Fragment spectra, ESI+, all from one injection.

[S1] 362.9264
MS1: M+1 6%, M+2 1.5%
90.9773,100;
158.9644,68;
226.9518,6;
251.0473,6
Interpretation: Likely salt cluster ion: C5H5O10Na6+. Confidence 0.94. tR 21.0 min. CE 27.5.

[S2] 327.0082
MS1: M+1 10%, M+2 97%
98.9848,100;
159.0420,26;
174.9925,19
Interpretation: Best ion formula, uncertain: C9H19Cl3O4P+. tR 21.0 min. CE 27.5.

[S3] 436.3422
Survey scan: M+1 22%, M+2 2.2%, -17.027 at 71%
56.0001,6;
57.0708,21 [C4H9+];
71.0863,28 [C5H11+];
74.0972,18;
86.0745,6;
89.0604,15;
96.9223,30;
97.0056,14;
97.0085,14;
111.9742,7;
128.9540,9;
133.0861,7;
149.0237,100 [C8H5O3+];
164.9211,8;
167.0344,24 [C8H7O4+];
172.9674,6;
191.0703,16 [C11H11O3+];
197.1816,8;
209.0804,15;
232.8973,11;
232.9086,21
Interpretation: Tentatively Diisononyl phthalate, CC(C)CCCCCCOC(=O)c1ccccc1C(=O)OCCCCCCC(C)C or a related isomer (C26H42O4, [M+NH4]+). Class: Benzene and substituted derivatives. Confidence 0.55. tR 20.9 min. CE 27.5.
Ranked candidates for C26H42O4 [M+NH4]+: Diisononyl phthalate, CC(C)CCCCCCOC(=O)c1ccccc1C(=O)OCCCCCCC(C)C (0.33); Dinonyl phthalate, CCCCCCCCCOC(=O)c1ccccc1C(=O)OCCCCCCCCC (0.04); none of these (0.63)

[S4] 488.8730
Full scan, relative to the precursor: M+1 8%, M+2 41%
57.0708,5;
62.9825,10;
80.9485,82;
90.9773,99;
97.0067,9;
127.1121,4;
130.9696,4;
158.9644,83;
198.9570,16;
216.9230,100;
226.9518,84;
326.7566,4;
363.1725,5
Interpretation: Likely inorganic or metal-containing ion. Confidence 0.80. tR 21.0 min. CE 27.5.

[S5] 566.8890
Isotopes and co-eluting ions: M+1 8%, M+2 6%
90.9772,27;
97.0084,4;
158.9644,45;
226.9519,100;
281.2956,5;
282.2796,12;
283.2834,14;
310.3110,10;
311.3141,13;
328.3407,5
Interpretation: Likely salt cluster ion: C8O8F12Na5+. Confidence 0.82. tR 20.9 min. CE 27.5.

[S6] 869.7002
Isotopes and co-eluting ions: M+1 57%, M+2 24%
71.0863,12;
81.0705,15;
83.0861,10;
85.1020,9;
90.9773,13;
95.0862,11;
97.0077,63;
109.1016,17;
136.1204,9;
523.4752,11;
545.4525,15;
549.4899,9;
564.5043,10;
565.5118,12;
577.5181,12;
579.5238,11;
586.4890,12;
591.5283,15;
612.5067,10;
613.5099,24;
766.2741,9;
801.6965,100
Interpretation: Ion formula C53H98KO6+; adduct and structure open. Another ion of the same compound would help confirm this. tR 20.9 min. CE 27.5.

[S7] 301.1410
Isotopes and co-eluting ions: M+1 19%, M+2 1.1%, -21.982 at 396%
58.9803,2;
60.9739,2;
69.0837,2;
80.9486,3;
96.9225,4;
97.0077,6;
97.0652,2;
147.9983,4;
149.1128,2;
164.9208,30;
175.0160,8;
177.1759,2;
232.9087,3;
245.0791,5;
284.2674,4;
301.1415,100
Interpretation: Best ion formula, uncertain: C16H22NaO4+. A better scan would help confirm this. tR 20.9 min. CE 27.5.

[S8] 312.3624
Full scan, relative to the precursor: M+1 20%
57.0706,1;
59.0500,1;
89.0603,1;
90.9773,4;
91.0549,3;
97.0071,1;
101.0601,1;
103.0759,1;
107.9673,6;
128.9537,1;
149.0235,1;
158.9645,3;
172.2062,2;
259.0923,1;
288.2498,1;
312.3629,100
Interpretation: Fragments with one fitting formula: 172.2062 C11H26N+, 103.0759 C5H11O2+, 101.0601 C5H9O2+, 91.0549 C7H7+, 89.0603 C4H9O2+, 57.0706 C4H9+. tR 20.9 min. CE 27.5.

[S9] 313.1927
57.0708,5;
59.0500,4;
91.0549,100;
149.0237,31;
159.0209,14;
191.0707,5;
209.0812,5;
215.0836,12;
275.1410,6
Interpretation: Fragments with one fitting formula: 91.0549 C7H7+. Formula candidates: C17H30O3P+, score 0.19. The spectrum may be mixed. tR 21.0 min. CE 27.5.

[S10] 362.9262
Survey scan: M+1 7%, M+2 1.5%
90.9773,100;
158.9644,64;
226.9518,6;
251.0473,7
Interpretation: Likely salt cluster ion: C5H5O10Na6+. Confidence 0.94. tR 20.9 min. CE 27.5.

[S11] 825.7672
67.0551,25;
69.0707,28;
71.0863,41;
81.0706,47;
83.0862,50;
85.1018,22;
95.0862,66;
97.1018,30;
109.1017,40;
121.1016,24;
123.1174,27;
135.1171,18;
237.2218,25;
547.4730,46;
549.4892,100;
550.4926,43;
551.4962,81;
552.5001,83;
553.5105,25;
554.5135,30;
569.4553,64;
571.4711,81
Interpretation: Fragments with one fitting formula: 135.1171 C10H15+, 123.1174 C9H15+, 121.1016 C9H13+, 109.1017 C8H13+, 97.1018 C7H13+, 95.0862 C7H11+, 85.1018 C6H13+, 83.0862 C6H11+, 81.0706 C6H9+, 71.0863 C5H11+, 69.0707 C5H9+. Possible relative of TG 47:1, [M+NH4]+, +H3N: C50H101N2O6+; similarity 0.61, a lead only. The spectrum may be mixed. tR 20.9 min. CE 27.5.

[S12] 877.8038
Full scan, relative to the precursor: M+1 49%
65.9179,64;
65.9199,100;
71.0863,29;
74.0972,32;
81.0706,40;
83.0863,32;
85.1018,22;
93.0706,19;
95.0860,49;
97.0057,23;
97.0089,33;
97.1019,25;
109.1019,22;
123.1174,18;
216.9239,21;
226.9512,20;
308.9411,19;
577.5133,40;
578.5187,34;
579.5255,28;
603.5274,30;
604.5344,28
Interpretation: Fragments with one fitting formula: 123.1174 C9H15+, 109.1019 C8H13+, 97.1019 C7H13+, 95.0860 C7H11+, 93.0706 C7H9+, 85.1018 C6H13+, 83.0863 C6H11+, 81.0706 C6H9+, 74.0972 C4H12N+, 71.0863 C5H11+. tR 20.9 min. CE 27.5.

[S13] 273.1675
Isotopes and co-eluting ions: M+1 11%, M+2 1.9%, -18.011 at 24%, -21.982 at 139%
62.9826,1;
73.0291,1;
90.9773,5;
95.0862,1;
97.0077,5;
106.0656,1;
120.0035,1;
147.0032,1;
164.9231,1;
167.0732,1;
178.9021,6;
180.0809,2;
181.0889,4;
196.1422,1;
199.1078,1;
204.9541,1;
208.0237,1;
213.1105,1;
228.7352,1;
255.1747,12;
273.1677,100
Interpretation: Ion formula C12H26NaO5+; adduct and structure open. Another ion of the same compound would help confirm this. tR 21.0 min. CE 27.5.

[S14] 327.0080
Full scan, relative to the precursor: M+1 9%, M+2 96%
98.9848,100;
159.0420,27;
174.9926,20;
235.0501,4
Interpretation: Best ion formula, uncertain: C9H19Cl3O4P+. tR 20.9 min. CE 27.5.

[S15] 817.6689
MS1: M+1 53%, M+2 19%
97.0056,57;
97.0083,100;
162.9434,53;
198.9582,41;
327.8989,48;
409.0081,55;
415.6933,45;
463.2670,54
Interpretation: Ion formula C49H94KO6+; adduct and structure open. Another ion of the same compound would help confirm this. tR 20.9 min. CE 27.5.

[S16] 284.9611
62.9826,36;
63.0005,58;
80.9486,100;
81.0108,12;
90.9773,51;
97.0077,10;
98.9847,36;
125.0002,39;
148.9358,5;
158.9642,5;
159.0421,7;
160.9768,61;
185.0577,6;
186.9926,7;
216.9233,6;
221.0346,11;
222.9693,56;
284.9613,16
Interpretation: Best structure, with high confidence: Tris(2-chloroethyl) phosphate, O=P(OCCCl)(OCCCl)OCCCl (C6H12Cl3O4P, [M+H]+). The spectrum may be mixed. tR 20.9 min. CE 27.5.

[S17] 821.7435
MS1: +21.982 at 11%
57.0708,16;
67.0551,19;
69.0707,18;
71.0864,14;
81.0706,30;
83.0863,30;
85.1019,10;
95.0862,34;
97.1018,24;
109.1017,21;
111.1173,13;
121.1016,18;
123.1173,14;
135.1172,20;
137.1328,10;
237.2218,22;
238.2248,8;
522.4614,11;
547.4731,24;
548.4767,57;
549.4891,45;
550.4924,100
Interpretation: Ion formula C51H98NO6+; adduct and structure open. Class: Glycerolipids. What was isolated is the M+1 isotope of that ion. Confidence 0.98. tR 21.0 min. CE 27.5.

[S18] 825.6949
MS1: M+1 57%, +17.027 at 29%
67.0551,6 [C5H7+];
69.0707,8 [C5H9+];
71.0864,11 [C5H11+];
81.0706,12 [C6H9+];
83.0863,13 [C6H11+];
85.1018,6 [C6H13+];
95.0861,17 [C7H11+];
97.0066,8;
97.1018,9 [C7H13+];
109.1017,11 [C8H13+];
121.1015,7 [C9H13+];
123.1173,5 [C9H15+];
237.2216,6 [C16H29O+];
547.4731,15;
549.4888,25;
550.4930,10;
551.4960,19;
552.5002,19;
553.5110,9;
569.4556,19 [C35H62NaO4+];
571.4711,28 [C35H64NaO4+];
825.6954,100 [C51H94NaO6+ (precursor)]
Interpretation: Best ion formula, uncertain: C51H94NaO6+. tR 20.9 min. CE 27.5.

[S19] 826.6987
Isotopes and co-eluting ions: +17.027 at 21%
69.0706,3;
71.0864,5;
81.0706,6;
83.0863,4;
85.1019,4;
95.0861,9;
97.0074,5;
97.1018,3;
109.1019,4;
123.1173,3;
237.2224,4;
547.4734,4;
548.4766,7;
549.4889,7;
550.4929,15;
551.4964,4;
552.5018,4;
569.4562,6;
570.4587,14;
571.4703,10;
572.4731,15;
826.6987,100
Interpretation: Ion formula C51H94NaO6+; adduct and structure open. Class: Glycerolipids. What was isolated is the M+1 isotope of that ion. Confidence 0.91. tR 21.0 min. CE 27.5.

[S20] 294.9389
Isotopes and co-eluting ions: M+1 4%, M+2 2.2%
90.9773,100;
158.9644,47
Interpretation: Likely inorganic or metal-containing ion. Confidence 0.80. tR 20.9 min. CE 27.5.

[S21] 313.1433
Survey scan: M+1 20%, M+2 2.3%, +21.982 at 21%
59.0500,4 [C3H7O+];
91.0549,100 [C7H7+];
149.0237,28 [C8H5O3+];
159.0209,13;
191.0707,5 [C11H11O3+];
209.0812,6 [C11H13O4+];
215.0835,11;
275.1411,5
Interpretation: Likely Benzyl butyl phthalate, CCCCOC(=O)c1ccccc1C(=O)OCc1ccccc1 or a close isomer (C19H20O4, [M+H]+). Class: Benzene and substituted derivatives. Confidence 0.83. tR 20.9 min. CE 27.5.
Ranked candidates for C19H20O4 [M+H]+: Benzyl butyl phthalate, CCCCOC(=O)c1ccccc1C(=O)OCc1ccccc1 (0.83); none of these (0.17)

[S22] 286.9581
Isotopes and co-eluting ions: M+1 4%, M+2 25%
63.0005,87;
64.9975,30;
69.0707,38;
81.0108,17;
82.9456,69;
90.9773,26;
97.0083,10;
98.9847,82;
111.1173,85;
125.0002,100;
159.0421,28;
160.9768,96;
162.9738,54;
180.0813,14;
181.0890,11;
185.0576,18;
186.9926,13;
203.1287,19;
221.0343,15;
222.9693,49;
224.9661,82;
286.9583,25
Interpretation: [M+H]+ of C6H12Cl3O4P, probably Tris(2-chloroethyl) phosphate, O=P(OCCCl)(OCCCl)OCCCl. What was isolated is the M+2 isotope of that ion. Confidence 0.89. tR 20.9 min. CE 27.5.

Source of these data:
Organism or sample type: Homo sapiens
Mass spectrometer: Thermo Q Exactive Orbitrap
Sample metadata: material: Adipocyte spheroids; treatment: adipogenic differentiation cocktail; time: day 19; extract: hexane phase; strain: TERT-hWA; method: hexane phase; reversed phase C18; positive mode
Project: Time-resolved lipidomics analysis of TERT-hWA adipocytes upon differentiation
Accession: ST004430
